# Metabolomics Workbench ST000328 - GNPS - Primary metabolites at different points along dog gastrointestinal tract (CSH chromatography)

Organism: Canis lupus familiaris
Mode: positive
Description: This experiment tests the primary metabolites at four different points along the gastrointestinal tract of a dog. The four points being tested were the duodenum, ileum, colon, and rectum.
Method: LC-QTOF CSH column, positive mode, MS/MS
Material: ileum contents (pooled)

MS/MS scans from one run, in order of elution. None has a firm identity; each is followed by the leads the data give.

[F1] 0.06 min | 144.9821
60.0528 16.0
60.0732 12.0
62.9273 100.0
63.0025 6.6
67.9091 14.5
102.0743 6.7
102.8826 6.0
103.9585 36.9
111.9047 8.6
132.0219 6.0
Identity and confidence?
Likely inorganic or metal-containing ion. This scan alone may not settle the call.

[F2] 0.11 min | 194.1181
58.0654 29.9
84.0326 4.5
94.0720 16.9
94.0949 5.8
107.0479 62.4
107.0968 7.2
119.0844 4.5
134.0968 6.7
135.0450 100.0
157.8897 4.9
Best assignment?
Ion formula C11H16NO2+; adduct and structure open. This scan alone may not settle the call.

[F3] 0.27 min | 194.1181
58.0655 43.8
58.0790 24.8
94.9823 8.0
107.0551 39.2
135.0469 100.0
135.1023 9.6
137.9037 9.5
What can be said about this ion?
Ion C11H16NO2+, likely [M+H]+ of C11H15NO2; structure open. Much of the strong signal is not assigned to this ion.

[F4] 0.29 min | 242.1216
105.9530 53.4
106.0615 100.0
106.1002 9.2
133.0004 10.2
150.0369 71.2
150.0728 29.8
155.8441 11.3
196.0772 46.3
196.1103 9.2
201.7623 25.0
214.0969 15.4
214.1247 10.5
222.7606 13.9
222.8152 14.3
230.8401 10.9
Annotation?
Neutral losses: CO to 214.1247, C2H6O to 196.0772. Formula: undetermined. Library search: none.

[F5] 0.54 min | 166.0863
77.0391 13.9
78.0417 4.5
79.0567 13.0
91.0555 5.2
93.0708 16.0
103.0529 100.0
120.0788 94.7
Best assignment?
Ion formula C9H12NO2+; adduct and structure open. This scan alone may not settle the call.

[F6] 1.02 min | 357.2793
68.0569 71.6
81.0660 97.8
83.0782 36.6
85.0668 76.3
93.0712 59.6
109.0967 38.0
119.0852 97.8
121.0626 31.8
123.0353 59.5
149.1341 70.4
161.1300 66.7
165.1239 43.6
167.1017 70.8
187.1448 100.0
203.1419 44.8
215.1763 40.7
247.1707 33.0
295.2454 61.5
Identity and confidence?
Tentative composition C24H37O2+. Much of the strong signal is not assigned to this ion.

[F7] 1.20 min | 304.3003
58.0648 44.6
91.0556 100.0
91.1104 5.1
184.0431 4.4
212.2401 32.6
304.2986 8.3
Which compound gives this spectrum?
Tentative composition C21H38N+. The call may need more than this one scan.

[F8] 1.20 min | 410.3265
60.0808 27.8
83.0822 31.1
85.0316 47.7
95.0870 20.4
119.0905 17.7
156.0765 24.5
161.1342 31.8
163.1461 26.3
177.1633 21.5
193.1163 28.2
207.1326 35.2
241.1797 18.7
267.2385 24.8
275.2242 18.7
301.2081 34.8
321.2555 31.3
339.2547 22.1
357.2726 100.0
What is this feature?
Tentative composition C24H44NO4+. Much of the strong signal is not assigned to this ion.

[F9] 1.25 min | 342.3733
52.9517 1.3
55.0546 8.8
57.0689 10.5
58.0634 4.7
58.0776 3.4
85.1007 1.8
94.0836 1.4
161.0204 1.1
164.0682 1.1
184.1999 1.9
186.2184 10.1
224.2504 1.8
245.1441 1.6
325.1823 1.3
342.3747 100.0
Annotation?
By mass alone: 85.1007 C6H13+, 57.0689 C4H9+, 55.0546 C4H7+. Formula: undetermined. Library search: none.

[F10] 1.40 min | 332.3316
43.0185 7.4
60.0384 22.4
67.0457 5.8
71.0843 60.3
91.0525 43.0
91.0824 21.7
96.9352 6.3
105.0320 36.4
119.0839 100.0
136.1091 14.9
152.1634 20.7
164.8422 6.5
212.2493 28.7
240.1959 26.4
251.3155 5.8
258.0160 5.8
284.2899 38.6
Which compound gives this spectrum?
Ion formula C23H42N+; adduct and structure open. Much of the strong signal is not assigned to this ion.

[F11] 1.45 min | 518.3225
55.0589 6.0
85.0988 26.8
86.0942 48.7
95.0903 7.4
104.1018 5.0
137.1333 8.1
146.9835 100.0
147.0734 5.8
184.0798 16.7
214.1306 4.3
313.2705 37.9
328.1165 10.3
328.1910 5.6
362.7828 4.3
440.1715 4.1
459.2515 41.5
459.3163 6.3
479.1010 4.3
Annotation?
Ion formula C24H50NNaO7P+; adduct and structure open. Another ion of the same compound would help confirm this.

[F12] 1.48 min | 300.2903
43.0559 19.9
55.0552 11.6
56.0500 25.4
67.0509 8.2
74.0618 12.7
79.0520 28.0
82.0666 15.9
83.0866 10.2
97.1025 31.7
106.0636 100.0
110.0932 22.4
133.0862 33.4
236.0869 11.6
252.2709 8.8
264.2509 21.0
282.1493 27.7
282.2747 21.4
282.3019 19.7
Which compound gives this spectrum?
Ion C18H38NO2+, likely [M+H]+ of C18H37NO2; structure open. Much of the strong signal is not assigned to this ion.

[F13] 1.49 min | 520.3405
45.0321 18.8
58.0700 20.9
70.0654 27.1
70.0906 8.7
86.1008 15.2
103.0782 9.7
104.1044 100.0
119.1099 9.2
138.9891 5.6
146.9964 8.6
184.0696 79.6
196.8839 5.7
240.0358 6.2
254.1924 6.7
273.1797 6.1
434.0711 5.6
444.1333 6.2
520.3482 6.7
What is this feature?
Ion formula C26H51NO7P+; adduct and structure open.

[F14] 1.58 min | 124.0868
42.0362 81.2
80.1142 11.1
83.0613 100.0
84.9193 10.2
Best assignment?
Ion formula C6H10N3+; adduct and structure open. This scan alone may not settle the call.

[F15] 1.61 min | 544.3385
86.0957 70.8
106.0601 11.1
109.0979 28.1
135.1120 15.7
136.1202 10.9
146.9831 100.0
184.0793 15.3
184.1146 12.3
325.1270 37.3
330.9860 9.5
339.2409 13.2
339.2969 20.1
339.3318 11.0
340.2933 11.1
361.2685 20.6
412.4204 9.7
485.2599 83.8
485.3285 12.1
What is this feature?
A weak lead: LPC 18:1, C26H52NO7P, [M+Na]+.
Peak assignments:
  m/z 485.2599 C23H43NaO7P+
  m/z 361.2685 C21H38NaO3+
  m/z 146.9831 C4H4O4P+
  m/z 86.0957 C5H12N+

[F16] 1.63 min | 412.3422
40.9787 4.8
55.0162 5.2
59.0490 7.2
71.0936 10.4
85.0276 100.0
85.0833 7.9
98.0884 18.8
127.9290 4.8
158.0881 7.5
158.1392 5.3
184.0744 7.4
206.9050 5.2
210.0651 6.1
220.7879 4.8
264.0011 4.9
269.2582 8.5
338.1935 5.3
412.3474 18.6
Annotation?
By mass alone: 158.1392 C6H16N5+, 85.0276 C4H5O2+, 59.0490 C3H7O+. Tentative formulas, best first: C24H46NO4+ (score 0.13, explains 27%). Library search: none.

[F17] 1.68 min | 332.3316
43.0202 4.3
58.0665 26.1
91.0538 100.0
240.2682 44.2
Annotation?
[M]+ of C23H42N; a weak lead is Benzyl-dimethyl-tetradecylammonium, CCCCCCCCCCCCCC[N+](C)(C)Cc1ccccc1 or something close to it. This scan alone may not settle the call.
Peak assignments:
  m/z 240.2682 C16H34N+
  m/z 91.0538 C7H7+
Chance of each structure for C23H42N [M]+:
  Benzyl-dimethyl-tetradecylammonium, CCCCCCCCCCCCCC[N+](C)(C)Cc1ccccc1 (0.52)
  something else (0.48)

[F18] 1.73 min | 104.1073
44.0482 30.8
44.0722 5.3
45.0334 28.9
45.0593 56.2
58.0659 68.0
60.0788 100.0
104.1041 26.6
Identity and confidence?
Ion formula C5H14NO+; adduct and structure open. This scan alone may not settle the call. Much of the strong signal is not assigned to this ion.

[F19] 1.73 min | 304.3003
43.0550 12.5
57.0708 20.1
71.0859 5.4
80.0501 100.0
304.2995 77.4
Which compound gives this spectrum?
Tentative composition C21H38N+. Likely class: Pyridines and derivatives. This scan alone may not settle the call.
Peak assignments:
  m/z 304.2995 C21H38N+ precursor
  m/z 80.0501 C5H6N+
  m/z 71.0859 C5H11+
  m/z 43.0550 C3H7+

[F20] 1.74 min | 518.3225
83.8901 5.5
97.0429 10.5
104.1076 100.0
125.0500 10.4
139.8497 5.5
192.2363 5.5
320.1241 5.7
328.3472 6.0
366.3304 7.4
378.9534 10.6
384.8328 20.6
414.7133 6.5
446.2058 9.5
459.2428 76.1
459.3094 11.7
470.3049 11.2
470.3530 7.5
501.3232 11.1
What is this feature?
Likely the lipid LPC 16:0 (C24H50NO7P, [M+Na]+).

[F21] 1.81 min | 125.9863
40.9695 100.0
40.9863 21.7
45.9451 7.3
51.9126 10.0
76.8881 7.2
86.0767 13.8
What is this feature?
Likely inorganic or metal-containing ion.

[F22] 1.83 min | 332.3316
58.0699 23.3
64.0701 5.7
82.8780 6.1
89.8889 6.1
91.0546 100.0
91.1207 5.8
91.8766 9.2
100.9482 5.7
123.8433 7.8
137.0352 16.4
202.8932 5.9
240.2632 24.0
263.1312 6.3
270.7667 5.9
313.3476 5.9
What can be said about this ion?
By mass alone: 91.0546 C7H7+. Commonly read as 91.0546 (benzyl or tropylium), though other structures fit. Tentative formulas, best first: C23H42N+ (score 0.10, explains 19%). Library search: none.

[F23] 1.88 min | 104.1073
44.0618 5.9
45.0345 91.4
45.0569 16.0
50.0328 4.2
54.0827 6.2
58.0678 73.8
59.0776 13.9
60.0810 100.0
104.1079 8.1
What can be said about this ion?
Ion formula C5H14NO+; adduct and structure open. This scan alone may not settle the call.

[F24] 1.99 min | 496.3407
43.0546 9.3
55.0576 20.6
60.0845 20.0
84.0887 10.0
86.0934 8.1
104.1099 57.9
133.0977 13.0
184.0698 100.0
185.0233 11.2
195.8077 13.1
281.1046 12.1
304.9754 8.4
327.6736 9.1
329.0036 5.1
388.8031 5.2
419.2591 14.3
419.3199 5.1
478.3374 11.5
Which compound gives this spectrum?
Ion formula C24H51NO7P+; adduct and structure open.

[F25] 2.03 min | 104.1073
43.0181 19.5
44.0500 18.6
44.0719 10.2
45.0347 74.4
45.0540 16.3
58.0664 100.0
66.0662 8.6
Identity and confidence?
Ion formula C5H14NO+; adduct and structure open. This scan alone may not settle the call.
